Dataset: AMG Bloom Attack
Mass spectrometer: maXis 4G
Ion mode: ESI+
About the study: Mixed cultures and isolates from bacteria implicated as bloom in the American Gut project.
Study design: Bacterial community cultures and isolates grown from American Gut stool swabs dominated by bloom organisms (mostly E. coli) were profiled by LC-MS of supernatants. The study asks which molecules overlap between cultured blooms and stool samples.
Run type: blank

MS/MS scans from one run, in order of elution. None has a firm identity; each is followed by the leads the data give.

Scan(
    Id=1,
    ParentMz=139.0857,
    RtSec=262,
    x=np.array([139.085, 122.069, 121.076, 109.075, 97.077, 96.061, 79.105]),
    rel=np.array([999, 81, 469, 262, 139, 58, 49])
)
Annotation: C7H11N2O+; most likely C7H10N2O as [M+H]+. No structure assigned. Confidence 0.88.
Structure candidates for C7H10N2O [M+H]+, most likely first: 0.22 2-(3-methylpyrazin-2-yl)ethanol, Cc1nccnc1CCO; 0.21 2-(6-methylpyrazin-2-yl)ethanol, Cc1cncc(CCO)n1; 0.05 2-(5-methylpyrazin-2-yl)ethanol, Cc1cnc(CCO)cn1; 0.03 3-(2-methyl-1H-imidazol-5-yl)prop-2-en-1-ol, Cc1ncc(C=CCO)[nH]1; 0.49 other
Annotated peaks: m/z 97.077 C5H9N2+ (C2H2O lost); m/z 109.075 C6H9N2+ (CH2O lost); m/z 121.076 C7H9N2+ (H2O lost); m/z 139.085 C7H11N2O+ precursor

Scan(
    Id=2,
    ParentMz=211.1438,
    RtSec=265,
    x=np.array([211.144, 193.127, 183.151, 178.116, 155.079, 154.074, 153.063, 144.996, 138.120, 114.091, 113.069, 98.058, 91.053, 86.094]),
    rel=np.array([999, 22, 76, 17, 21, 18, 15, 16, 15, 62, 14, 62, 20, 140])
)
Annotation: Composition C11H19N2O2+; not identified further.

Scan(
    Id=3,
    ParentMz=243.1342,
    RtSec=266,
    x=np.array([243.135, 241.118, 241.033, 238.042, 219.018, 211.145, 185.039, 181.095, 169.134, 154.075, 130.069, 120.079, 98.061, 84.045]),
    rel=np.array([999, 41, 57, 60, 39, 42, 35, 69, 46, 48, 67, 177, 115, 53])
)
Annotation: Precursor loses C2H2O3 to 169.134. By mass alone: 84.045 C4H6NO+. No formula scored well. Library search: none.

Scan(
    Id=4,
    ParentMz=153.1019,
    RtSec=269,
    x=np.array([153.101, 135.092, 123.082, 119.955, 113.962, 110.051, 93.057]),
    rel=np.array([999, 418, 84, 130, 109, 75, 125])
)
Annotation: C8H13N2O+; most likely C8H12N2O as [M+H]+. No structure assigned. Confidence 0.86.
Structure candidates for C8H12N2O [M+H]+, most likely first: 0.24 CC1CCc2cc(CO)nn21; 0.12 (4-cyclopropyl-5-methyl-1H-imidazol-2-yl)methanol, Cc1[nH]c(CO)nc1C1CC1; 0.10 (2,5-dimethyl-6-methylidene-1H-pyrazin-3-yl)methanol, C=C1NC(C)=C(CO)N=C1C; 0.54 other
Annotated peaks: m/z 135.092 C8H11N2+ (H2O lost); m/z 153.101 C8H13N2O+ precursor

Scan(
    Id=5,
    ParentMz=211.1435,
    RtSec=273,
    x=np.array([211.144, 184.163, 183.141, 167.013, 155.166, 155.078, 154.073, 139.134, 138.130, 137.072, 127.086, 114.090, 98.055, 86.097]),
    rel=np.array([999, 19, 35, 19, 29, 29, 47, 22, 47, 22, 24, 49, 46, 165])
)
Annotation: [M+H]+ of C11H18N2O2; a weak lead is Cyclo(proline-leucine), CC(C)CC1NC(=O)C2CCCN2C1=O or something close to it. Confidence 0.55.
Structure candidates for C11H18N2O2 [M+H]+, most likely first: 0.34 Cyclo(proline-leucine), CC(C)CC1NC(=O)C2CCCN2C1=O; 0.10 CCCCC1NC(=O)C2CCCN2C1=O; 0.56 other
Annotated peaks: m/z 86.097 C5H12N+; m/z 114.090 C6H12NO+ (C5H7NO lost); m/z 127.086 C6H11N2O+ (C5H8O lost); m/z 137.072 C7H9N2O+ (C4H10O lost); m/z 211.144 C11H19N2O2+ precursor

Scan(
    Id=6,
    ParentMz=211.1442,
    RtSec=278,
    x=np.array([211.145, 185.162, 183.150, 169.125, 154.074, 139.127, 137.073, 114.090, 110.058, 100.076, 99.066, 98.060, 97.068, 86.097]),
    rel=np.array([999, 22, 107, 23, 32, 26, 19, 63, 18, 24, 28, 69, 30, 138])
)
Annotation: [M+H]+ of C11H18N2O2; a weak lead is Cyclo(proline-leucine), CC(C)CC1NC(=O)C2CCCN2C1=O or something close to it. Likely class: Carboxylic acids and derivatives. Confidence 0.63.
Structure candidates for C11H18N2O2 [M+H]+, most likely first: 0.43 Cyclo(proline-leucine), CC(C)CC1NC(=O)C2CCCN2C1=O; 0.12 CCCCC1NC(=O)C2CCCN2C1=O; 0.45 other
Annotated peaks: m/z 86.097 C5H12N+; m/z 98.060 C5H8NO+; m/z 100.076 C5H10NO+; m/z 110.058 C6H8NO+; m/z 114.090 C6H12NO+ (C5H7NO lost); m/z 183.150 C10H19N2O+ (CO lost); m/z 211.145 C11H19N2O2+ precursor

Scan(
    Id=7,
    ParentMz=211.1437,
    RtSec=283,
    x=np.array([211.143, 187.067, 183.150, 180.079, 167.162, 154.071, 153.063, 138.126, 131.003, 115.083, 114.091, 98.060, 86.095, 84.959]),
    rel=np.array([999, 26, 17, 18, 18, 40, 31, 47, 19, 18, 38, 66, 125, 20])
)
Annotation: [M+H]+ of C11H18N2O2; a weak lead is Cyclo(proline-leucine), CC(C)CC1NC(=O)C2CCCN2C1=O or something close to it. Likely class: Carboxylic acids and derivatives. Confidence 0.57.
Structure candidates for C11H18N2O2 [M+H]+, most likely first: 0.57 Cyclo(proline-leucine), CC(C)CC1NC(=O)C2CCCN2C1=O; 0.06 CCCCC1NC(=O)C2CCCN2C1=O; 0.37 other
Annotated peaks: m/z 86.095 C5H12N+; m/z 98.060 C5H8NO+; m/z 114.091 C6H12NO+ (C5H7NO lost); m/z 138.126 C9H16N+ (C2H3NO2 lost); m/z 183.150 C10H19N2O+ (CO lost); m/z 211.143 C11H19N2O2+ precursor

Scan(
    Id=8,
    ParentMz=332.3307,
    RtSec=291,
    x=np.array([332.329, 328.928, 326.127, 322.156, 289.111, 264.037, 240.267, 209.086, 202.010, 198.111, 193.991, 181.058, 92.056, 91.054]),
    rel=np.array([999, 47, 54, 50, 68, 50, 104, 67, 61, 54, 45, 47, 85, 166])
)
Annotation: [M]+ of C23H42N; a weak lead is Benzyl-dimethyl-tetradecylammonium, CCCCCCCCCCCCCC[N+](C)(C)Cc1ccccc1 or something close to it.
